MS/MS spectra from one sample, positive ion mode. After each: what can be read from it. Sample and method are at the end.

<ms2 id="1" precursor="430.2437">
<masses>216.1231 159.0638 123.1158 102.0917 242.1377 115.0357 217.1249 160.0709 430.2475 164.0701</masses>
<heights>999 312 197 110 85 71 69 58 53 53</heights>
<assignment>"C10H18NO4+" "" "C9H15+" "C5H12NO+" "C12H20NO4+ (C9H16O4 lost)" "" "" "" "C21H36NO8+ precursor" "C9H10NO2+"</assignment>
</ms2>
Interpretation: [M+H]+ of C21H35NO8, probably COC(=O)CCC(=O)OCCN1C(C)(C)CC(OC(=O)CCC(=O)OC)CC1(C)C. Class: Carboxylic acids and derivatives. Confidence 0.78. Observed at 3.5 min.
Ranked candidates for C21H35NO8 [M+H]+: COC(=O)CCC(=O)OCCN1C(C)(C)CC(OC(=O)CCC(=O)OC)CC1(C)C, p=0.78; not listed, p=0.22

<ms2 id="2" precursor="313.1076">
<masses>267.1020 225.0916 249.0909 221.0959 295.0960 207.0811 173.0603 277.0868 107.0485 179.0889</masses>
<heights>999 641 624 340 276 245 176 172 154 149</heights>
<assignment>"C17H15O3+ (CH2O2 lost)" "" "C17H13O2+ (CH2O2 + H2O lost)" "C16H13O+ (C2H4O4 lost)" "C18H15O4+ (H2O lost)" "" "C11H9O2+ (C7H8O3 lost)" "" "C7H7O+" ""</assignment>
</ms2>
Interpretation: C18H17O5+; most likely C18H16O5 as [M+H]+. No structure assigned. Confidence 0.88. Observed at 3.7 min.

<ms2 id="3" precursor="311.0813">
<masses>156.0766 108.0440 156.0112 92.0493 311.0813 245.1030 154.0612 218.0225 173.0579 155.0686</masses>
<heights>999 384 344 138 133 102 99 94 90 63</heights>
<assignment>"C6H10N3O2+ from *Nc1cc(OC)nc(OC)n1" "C6H6NO+" "C6H6NO2S+ from *S(=O)(=O)c1ccc(N)cc1" "C6H6N+ from *c1ccc(N)cc1" "C12H15N4O4S+ precursor" "C12H13N4O2+ (H2O2S lost)" "C6H8N3O2+ from *Nc1cc(OC)nc(OC)n1" "C6H8N3O4S+ from *S(=O)(=O)Nc1cc(OC)nc(OC)n1" "" ""</assignment>
</ms2>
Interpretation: [M+H]+ of C12H14N4O4S, probably Sulfadimethoxine, COc1cc(NS(=O)(=O)c2ccc(N)cc2)nc(OC)n1. Class: Benzene and substituted derivatives. Confidence 0.79. Observed at 3.9 min.
Ranked candidates for C12H14N4O4S [M+H]+: Sulfadimethoxine, COc1cc(NS(=O)(=O)c2ccc(N)cc2)nc(OC)n1, p=0.79; sulphamoprine, COc1cc(OC)nc(NS(=O)(=O)c2ccc(N)cc2)n1, p=0.09; Sulfadoxine, COc1ncnc(NS(=O)(=O)c2ccc(N)cc2)c1OC, p=0.05; not listed, p=0.07

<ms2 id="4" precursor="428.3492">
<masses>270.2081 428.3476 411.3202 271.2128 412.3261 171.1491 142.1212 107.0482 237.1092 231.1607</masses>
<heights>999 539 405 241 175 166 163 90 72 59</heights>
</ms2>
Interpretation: Composition C23H46N3O4+; not identified further. A better scan would help confirm this. Observed at 4.2 min.

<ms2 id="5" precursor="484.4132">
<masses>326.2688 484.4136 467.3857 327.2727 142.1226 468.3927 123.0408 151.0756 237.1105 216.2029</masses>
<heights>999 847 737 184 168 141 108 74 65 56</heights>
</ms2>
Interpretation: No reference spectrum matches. No formula scored well. Losses from the precursor: NH3 to 467.3857. Low-mass fragments fit 151.0756 C9H11O2+, 142.1226 C8H16NO+. Observed at 5.0 min.

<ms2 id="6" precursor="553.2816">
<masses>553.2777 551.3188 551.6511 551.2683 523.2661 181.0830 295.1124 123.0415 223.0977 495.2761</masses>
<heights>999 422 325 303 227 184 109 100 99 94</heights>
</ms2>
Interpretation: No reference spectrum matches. No formula scored well. Observed at 6.8 min.

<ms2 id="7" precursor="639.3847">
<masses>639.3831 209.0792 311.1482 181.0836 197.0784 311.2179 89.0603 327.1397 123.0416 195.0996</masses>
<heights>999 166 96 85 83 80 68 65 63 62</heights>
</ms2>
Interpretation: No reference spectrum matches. No formula scored well. Observed at 6.9 min.

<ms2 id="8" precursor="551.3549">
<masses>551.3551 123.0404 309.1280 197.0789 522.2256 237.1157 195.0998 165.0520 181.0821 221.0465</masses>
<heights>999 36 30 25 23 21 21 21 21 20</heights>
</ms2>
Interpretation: Composition C29H52NaO8+; not identified further. A better scan would help confirm this. Observed at 7.0 min.

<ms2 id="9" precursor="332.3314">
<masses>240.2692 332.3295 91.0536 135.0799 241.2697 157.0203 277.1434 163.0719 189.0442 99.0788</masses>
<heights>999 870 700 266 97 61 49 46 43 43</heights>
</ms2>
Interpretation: Composition C23H42N+; not identified further. A better scan would help confirm this. Observed at 7.1 min.

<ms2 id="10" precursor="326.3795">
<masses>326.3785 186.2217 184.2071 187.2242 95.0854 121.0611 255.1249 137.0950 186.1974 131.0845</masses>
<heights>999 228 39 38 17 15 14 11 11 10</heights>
<assignment>"C22H48N+ precursor" "C12H28N+ (C10H20 lost)" "" "" "" "" "" "" "" ""</assignment>
</ms2>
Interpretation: Likely Didecyl-dimethylammonium, CCCCCCCCCC[N+](C)(C)CCCCCCCCCC or a close isomer (C22H48N, [M]+). Class: Organonitrogen compounds. A better scan would help confirm this. Confidence 0.87. Observed at 7.4 min.
Ranked candidates for C22H48N [M]+: Didecyl-dimethylammonium, CCCCCCCCCC[N+](C)(C)CCCCCCCCCC, p=0.39; not listed, p=0.61

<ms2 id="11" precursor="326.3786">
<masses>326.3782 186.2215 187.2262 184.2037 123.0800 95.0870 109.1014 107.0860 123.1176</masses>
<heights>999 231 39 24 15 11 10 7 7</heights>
<assignment>"C22H48N+ precursor" "C12H28N+ (C10H20 lost)" "" "" "" "" "" "" ""</assignment>
</ms2>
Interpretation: [M]+ of C22H48N: Didecyl-dimethylammonium, CCCCCCCCCC[N+](C)(C)CCCCCCCCCC, or an isomer much like it. Class: Organonitrogen compounds. A better scan would help confirm this. Confidence 0.92. Observed at 7.4 min.
Ranked candidates for C22H48N [M]+: Didecyl-dimethylammonium, CCCCCCCCCC[N+](C)(C)CCCCCCCCCC, p=0.35; not listed, p=0.65

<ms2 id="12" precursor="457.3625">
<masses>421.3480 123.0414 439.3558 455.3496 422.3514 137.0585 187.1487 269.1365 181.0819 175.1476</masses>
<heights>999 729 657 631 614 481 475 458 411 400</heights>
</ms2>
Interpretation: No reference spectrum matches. No formula scored well. Observed at 7.9 min.

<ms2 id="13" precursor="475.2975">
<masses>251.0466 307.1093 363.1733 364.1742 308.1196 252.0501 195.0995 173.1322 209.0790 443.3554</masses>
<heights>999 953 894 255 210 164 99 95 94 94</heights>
<assignment>"C12H12O4P+" "C16H20O4P+ (C12H24 lost)" "" "" "" "" "" "C13H17+" "" ""</assignment>
</ms2>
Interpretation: C28H44O4P+; most likely C28H43O4P as [M+H]+. No structure assigned. Confidence 0.84. Observed at 8.0 min.
Ranked candidates for C28H43O4P [M+H]+: bis(2,4-ditert-butylphenyl) hydrogen phosphate, CC(C)(C)c1ccc(OP(=O)(O)Oc2ccc(C(C)(C)C)cc2C(C)(C)C)c(C(C)(C)C)c1, p=0.44; bis(2,6-ditert-butylphenyl) hydrogen phosphate, CC(C)(C)c1cccc(C(C)(C)C)c1OP(=O)(O)Oc1c(C(C)(C)C)cccc1C(C)(C)C, p=0.07; bis(4-tert-butylphenyl) 2-ethylhexyl phosphate, CCCCC(CC)COP(=O)(Oc1ccc(C(C)(C)C)cc1)Oc1ccc(C(C)(C)C)cc1, p=0.04; CC(C)(C)CC(C)(C)c1ccc(OP(=O)(O)Oc2ccc(C(C)(C)CC(C)(C)C)cc2)cc1, p=0.03; not listed, p=0.42

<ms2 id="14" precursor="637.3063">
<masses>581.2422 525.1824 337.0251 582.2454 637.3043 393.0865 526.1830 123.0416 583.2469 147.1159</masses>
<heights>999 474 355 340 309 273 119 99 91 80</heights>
<assignment>"C29H43O8P2+ (C4H8 lost)" "" "C18H10O5P+" "" "C33H51O8P2+ precursor" "C15H23O8P2+" "" "" "" "C11H15+"</assignment>
</ms2>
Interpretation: Tentative composition C33H51O8P2+. Confidence 0.58. Observed at 8.1 min.
Ranked candidates for C33H50O8P2 [M+H]+: CC(C)(C)c1ccc(OP2(=O)OCC3(CO2)COP(=O)(Oc2ccc(C(C)(C)C)cc2C(C)(C)C)OC3)c(C(C)(C)C)c1, p=0.47; not listed, p=0.53

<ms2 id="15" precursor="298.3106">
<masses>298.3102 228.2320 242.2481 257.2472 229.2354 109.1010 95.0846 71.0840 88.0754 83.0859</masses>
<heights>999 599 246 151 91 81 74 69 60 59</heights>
<assignment>"C19H40NO+ precursor" "C14H30NO+ (C5H10 lost)" "C15H32NO+ (C4H8 lost)" "" "" "C8H13+ (C11H27NO lost)" "C7H11+" "" "C4H10NO+" "C6H11+"</assignment>
</ms2>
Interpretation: Tentatively amylamine-C14:0, CCCCCCCCCCCCCC(=O)NCCCCC or a related isomer (C19H39NO, [M+H]+). Confidence 0.66. Observed at 8.3 min.

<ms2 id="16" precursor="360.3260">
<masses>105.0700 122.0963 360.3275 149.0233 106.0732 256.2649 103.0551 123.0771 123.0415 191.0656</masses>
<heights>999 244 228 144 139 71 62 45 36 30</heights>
<assignment>"C8H9+" "C8H12N+" "C24H42NO+ precursor" "" "" "" "" "" "" ""</assignment>
</ms2>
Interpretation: Composition C24H42NO+; not identified further. A better scan would help confirm this. Confidence 0.97. Observed at 8.8 min.

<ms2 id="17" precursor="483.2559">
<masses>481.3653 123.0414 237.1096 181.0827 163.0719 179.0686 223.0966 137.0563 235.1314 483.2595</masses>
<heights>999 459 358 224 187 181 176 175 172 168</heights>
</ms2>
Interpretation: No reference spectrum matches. No formula scored well. Observed at 8.8 min.

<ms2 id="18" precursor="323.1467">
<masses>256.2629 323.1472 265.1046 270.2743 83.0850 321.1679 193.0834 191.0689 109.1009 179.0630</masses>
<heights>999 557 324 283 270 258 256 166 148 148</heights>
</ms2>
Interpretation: Tentative composition C15H24NaO6+. Observed at 8.9 min.

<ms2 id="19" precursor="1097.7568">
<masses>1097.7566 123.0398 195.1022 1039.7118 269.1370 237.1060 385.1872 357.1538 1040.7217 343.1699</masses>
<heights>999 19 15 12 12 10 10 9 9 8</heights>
<assignment>"C57H102N8NaO11+ precursor" "" "" "" "" "" "" "" "C56H99N5NaO11+ (CH3N3 lost)" ""</assignment>
</ms2>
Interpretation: Tentatively CCC(C)CC(C)CC(C)CC1NC(=O)C(C(C)C)N(C)C(=O)C(C(C)CC)OC(=O)C(C(C)(C)O)N(C)C(=O)C(CC(C)C)NC(=O)C(C(C)C)N(C)C(=O)C(C(C)CC)NC(=O)C2CCCN2C(=O)CN(C)C1=O or a related isomer (C57H102N8O11, [M+Na]+). Class: Peptidomimetics. Another ion of the same compound would help confirm this. Confidence 0.65. Observed at 8.9 min.

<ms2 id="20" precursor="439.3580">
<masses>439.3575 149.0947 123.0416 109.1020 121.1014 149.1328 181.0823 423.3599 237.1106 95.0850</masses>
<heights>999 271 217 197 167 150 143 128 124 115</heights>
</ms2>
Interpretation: Composition C30H47O2+; not identified further. Observed at 9.0 min.

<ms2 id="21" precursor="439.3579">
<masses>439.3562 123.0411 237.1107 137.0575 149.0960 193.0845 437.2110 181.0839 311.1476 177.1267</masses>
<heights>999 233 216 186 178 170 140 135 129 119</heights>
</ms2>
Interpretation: Composition C30H47O2+; not identified further. A better scan would help confirm this. Observed at 9.0 min.

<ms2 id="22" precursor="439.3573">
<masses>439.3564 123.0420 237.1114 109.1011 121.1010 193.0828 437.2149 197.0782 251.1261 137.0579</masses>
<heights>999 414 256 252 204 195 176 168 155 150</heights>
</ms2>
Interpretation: Tentative composition C30H47O2+. A better scan would help confirm this. Some main peaks are unassigned, so the spectrum may be mixed. Observed at 9.0 min.

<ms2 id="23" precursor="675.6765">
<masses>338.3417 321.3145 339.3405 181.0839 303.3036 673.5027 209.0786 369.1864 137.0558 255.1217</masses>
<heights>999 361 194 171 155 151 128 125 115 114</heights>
<assignment>"C22H44NO+" "C22H41O+" "" "" "C22H39+" "" "" "" "" ""</assignment>
</ms2>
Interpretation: Tentative composition C44H87N2O2+. Confidence 0.54. Observed at 9.2 min.

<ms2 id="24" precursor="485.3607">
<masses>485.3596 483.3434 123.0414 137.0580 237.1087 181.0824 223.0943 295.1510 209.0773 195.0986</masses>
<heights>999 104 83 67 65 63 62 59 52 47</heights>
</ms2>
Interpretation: Composition C29H50NaO4+; not identified further. Another ion of the same compound would help confirm this. Confidence 0.91. Observed at 9.2 min.

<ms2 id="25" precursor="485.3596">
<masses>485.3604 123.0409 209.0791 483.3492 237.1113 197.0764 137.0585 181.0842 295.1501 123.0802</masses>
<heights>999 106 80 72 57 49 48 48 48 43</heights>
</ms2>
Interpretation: Composition C29H50NaO4+; not identified further. Another ion of the same compound would help confirm this. Observed at 9.3 min.

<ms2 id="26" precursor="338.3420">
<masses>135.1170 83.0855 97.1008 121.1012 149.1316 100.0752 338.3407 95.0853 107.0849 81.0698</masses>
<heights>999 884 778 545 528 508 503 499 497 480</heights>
<assignment>"C10H15+" "C6H11+" "C7H13+" "C9H13+" "C11H17+ (C11H27NO lost)" "C5H10NO+" "C22H44NO+ precursor" "C7H11+" "C8H11+" "C6H9+"</assignment>
</ms2>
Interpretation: C22H44NO+; most likely C22H43NO as [M+H]+. No structure assigned. Class: Fatty Acyls. Confidence 0.96. Observed at 9.6 min.

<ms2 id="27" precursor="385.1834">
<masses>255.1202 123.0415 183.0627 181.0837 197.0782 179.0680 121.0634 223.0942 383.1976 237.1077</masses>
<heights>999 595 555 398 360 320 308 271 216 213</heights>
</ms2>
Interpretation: Tentative composition C17H30NaO8+. Confidence 0.60. Observed at 9.6 min.

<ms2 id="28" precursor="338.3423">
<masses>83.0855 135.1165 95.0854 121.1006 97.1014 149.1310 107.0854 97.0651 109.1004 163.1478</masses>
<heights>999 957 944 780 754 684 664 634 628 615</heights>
<assignment>"C6H11+" "C10H15+" "C7H11+" "C9H13+" "C7H13+" "" "C8H11+" "C6H9O+" "C8H13+" "C12H19+ (C10H25NO lost)"</assignment>
</ms2>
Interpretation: C22H44NO+; most likely C22H43NO as [M+H]+. No structure assigned. Class: Fatty Acyls. Confidence 0.94. Observed at 10.1 min.

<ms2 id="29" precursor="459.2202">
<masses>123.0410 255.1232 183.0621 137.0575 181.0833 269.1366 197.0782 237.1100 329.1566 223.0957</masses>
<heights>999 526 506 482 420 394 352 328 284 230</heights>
<assignment>"" "" "" "" "" "C14H21O5+ (C6H15NaO5 lost)" "" "" "C14H26NaO7+ (C6H10O3 lost)" ""</assignment>
</ms2>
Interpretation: Tentative composition C20H36NaO10+. Another ion of the same compound would help confirm this. Confidence 0.60. Observed at 10.1 min.

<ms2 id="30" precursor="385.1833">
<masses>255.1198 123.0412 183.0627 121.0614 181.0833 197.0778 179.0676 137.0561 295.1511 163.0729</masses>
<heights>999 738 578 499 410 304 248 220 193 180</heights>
<assignment>"" "" "" "" "" "" "" "" "" "C8H12NaO2+"</assignment>
</ms2>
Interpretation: Tentative composition C17H30NaO8+. Confidence 0.60. Observed at 10.2 min.

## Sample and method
Species: Ceratotherium simum simum
Instrument: maXis
Preparation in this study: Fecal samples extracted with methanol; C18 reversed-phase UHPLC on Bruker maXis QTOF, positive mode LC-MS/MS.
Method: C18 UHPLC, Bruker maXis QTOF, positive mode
Extract: methanol
Material: feces
Data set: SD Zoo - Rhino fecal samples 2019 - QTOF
